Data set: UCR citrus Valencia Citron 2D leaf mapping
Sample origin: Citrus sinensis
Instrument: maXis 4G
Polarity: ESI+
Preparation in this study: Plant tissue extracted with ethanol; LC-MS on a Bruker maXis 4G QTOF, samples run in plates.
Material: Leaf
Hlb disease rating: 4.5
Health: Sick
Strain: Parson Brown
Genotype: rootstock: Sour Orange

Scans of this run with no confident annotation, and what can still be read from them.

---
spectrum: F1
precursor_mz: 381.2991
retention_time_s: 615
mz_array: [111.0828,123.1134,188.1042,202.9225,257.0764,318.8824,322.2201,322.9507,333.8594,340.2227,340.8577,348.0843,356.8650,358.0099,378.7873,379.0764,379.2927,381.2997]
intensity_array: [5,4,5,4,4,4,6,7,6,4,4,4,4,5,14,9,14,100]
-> Ion formula probably C23H41O4+. This scan alone may not settle the call.

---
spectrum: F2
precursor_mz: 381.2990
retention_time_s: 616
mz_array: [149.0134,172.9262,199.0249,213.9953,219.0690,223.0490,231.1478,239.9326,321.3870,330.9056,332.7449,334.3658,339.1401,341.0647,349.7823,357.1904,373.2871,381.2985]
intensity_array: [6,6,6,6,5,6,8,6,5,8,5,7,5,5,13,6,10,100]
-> Ion formula probably C23H41O4+. This scan alone may not settle the call.

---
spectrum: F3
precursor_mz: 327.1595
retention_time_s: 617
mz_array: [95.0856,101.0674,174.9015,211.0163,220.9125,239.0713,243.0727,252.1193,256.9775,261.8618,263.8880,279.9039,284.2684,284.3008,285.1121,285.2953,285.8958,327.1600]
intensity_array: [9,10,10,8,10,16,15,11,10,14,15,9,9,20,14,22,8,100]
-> Ion formula probably C20H23O4+. This scan alone may not settle the call.

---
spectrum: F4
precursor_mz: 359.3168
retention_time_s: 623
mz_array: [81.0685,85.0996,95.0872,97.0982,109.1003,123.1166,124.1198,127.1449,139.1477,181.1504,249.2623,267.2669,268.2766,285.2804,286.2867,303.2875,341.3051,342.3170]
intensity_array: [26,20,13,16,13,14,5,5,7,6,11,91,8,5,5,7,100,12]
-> Composition C21H43O4+; not identified further. This scan alone may not settle the call.
Fragment ions: 81.0685 = C6H9+; 85.0996 = C6H13+; 109.1003 = C8H13+; 123.1166 = C9H15+; 139.1477 = C10H19+; 267.2669 = C18H35O+ loss of C3H8O3; 285.2804 = C18H37O2+ loss of C3H6O2; 303.2875 = C18H39O3+ loss of C3H4O; 341.3051 = C21H41O3+ loss of H2O

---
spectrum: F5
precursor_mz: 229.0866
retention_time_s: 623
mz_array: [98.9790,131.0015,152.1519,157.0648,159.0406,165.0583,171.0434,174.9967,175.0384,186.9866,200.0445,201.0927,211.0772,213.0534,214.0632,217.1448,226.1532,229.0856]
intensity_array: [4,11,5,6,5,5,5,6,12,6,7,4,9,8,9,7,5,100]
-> Composition C14H13O3+; not identified further.

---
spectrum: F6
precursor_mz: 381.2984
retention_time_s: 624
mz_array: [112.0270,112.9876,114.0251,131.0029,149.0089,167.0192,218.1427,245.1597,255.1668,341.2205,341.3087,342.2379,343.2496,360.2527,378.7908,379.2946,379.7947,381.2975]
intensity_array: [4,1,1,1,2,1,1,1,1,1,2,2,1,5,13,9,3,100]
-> Ion formula probably C21H42NaO4+. Another ion of the same compound would help confirm this.

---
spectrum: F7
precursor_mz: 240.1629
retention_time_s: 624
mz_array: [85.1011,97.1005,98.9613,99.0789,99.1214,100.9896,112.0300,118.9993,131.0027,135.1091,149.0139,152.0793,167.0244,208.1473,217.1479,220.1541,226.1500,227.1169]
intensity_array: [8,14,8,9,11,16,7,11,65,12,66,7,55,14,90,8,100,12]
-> No formula scored well. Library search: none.

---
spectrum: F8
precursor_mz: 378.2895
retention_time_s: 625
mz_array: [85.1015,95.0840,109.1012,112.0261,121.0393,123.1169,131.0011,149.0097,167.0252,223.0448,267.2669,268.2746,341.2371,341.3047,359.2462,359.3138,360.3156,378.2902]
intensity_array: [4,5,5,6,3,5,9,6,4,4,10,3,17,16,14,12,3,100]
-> Small ions: 123.1169 C9H15+, 109.1012 C8H13+, 85.1015 C6H13+. No formula scored well. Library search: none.
